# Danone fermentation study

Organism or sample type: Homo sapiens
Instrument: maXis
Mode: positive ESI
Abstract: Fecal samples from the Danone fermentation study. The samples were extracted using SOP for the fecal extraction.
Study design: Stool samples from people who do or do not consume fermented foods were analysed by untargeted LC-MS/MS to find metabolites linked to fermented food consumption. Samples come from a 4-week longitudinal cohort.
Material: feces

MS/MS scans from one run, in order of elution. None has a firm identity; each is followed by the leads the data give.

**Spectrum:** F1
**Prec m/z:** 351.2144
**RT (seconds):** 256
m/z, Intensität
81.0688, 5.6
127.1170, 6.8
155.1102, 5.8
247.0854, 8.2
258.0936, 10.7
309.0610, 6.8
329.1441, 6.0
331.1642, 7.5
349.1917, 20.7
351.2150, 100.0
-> Best ion formula, uncertain: C20H31O5+. A better scan would help confirm this.

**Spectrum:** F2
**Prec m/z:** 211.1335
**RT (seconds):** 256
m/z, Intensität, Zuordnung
104.9035, 12.4, 
105.0337, 46.6, C7H5O+
127.0526, 8.0, 
142.0667, 8.0, 
149.0591, 100.0, C9H9O2+ (C3H10O lost)
150.0648, 11.7, 
157.1038, 8.7, 
188.0651, 9.0, 
192.0951, 7.5, 
209.1674, 8.7, 
-> C12H19O3+; most likely C12H18O3 as [M+H]+. No structure assigned. A better scan would help confirm this. Confidence 0.92.

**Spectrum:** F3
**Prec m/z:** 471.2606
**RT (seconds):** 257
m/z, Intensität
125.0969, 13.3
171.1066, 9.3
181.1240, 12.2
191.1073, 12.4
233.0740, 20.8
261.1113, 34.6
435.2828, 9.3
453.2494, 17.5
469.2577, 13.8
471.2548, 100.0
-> Precursor loses H2O to 453.2494, HCl to 435.2828. Low-mass fragments fit 125.0969 C8H13O+.

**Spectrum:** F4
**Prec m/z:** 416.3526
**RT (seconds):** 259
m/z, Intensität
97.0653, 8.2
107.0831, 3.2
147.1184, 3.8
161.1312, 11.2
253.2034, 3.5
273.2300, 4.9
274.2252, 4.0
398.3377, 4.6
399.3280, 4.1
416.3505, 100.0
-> Best ion formula, uncertain: C27H46NO2+.

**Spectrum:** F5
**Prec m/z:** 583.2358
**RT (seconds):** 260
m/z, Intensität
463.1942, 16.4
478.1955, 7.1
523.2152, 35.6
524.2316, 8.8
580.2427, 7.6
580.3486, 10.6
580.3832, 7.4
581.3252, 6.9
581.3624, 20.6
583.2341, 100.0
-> Best ion formula, uncertain: C26H40NaO13+. A better scan would help confirm this.

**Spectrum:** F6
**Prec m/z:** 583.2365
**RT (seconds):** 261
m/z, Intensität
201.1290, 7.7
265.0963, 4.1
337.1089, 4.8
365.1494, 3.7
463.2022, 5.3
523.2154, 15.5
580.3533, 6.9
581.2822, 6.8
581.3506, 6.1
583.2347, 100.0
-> Best ion formula, uncertain: C26H40NaO13+. A better scan would help confirm this.

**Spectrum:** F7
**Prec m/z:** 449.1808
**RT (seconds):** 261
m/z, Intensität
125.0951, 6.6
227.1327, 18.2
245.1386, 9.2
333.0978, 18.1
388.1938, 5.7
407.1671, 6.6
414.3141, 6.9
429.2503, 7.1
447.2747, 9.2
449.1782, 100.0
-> Best ion formula, uncertain: C21H30NaO9+. A better scan would help confirm this.

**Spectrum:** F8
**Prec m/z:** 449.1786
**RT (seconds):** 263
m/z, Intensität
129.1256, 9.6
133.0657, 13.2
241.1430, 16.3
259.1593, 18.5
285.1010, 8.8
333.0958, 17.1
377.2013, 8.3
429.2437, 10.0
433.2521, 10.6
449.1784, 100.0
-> Best ion formula, uncertain: C21H30NaO9+. A better scan would help confirm this.

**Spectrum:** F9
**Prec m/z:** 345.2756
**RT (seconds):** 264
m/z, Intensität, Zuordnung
105.0341, 18.8, C7H5O+
106.0336, 5.2, 
163.0761, 64.5, C10H11O2+
164.0825, 13.1, C10H12O2+•
226.1619, 8.2, 
226.2178, 100.0, C14H28NO+
227.2218, 14.8, 
240.2297, 6.1, 
327.2115, 5.7, 
345.2769, 47.5, C18H37N2O4+ (precursor)
-> [M+H]+ of C18H36N2O4; probably CCCCCCCCCCCC(=O)NCCN(CCO)CC(=O)O or a near isomer. Confidence 0.73.
Structure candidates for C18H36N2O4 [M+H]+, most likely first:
  CCCCCCCCCCCC(=O)NCCN(CCO)CC(=O)O 73%
  none of these 27%

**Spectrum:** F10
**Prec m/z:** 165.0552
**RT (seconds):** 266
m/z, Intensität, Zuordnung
93.0665, 3.3, 
103.0458, 3.0, 
105.0321, 3.5, 
121.0288, 26.9, C7H5O2+ (C2H4O lost)
123.0916, 4.1, 
143.0335, 4.4, 
143.9954, 3.2, 
163.0757, 4.7, 
165.0547, 100.0, C9H9O3+ (precursor)
-> The ion is C9H9O3+. A better scan would help confirm this. Confidence 0.97.

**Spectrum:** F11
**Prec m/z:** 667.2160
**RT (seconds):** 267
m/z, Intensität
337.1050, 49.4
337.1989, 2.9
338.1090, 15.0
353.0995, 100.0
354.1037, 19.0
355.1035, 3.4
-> Ranked ion formulas (unconfirmed): C24H40N2NaO18+, score 0.11.

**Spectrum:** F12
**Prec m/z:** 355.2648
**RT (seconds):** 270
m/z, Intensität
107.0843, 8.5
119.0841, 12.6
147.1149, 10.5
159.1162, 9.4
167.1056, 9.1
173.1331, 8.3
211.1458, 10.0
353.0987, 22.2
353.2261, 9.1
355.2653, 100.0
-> The ion is C24H35O2+. A better scan would help confirm this.

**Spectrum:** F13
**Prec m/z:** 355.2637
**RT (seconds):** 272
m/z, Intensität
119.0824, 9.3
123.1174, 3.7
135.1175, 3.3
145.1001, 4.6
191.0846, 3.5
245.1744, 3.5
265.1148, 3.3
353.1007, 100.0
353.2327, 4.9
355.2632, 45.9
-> The ion is C24H35O2+. A better scan would help confirm this. Much of the strong signal is not assigned to this ion.

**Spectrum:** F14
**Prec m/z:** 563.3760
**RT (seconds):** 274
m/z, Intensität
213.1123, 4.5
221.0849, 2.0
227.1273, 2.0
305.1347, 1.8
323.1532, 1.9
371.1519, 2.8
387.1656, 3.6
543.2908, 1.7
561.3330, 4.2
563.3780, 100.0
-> The ion is C27H56NaO10+. This ion alone may not settle the call.

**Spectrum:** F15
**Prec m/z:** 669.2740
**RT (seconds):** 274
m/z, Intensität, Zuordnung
227.1429, 9.3, C16H19O+
337.1038, 19.4, 
338.1060, 12.0, 
353.1032, 16.1, 
353.1934, 13.0, C17H30NaO6+
549.2286, 13.1, C26H38NaO11+
551.2404, 6.6, 
609.2546, 31.2, 
610.2507, 12.1, 
669.2739, 100.0, C30H46NaO15+ (precursor)
-> Best ion formula, uncertain: C30H46NaO15+. A better scan would help confirm this. Confidence 0.81.
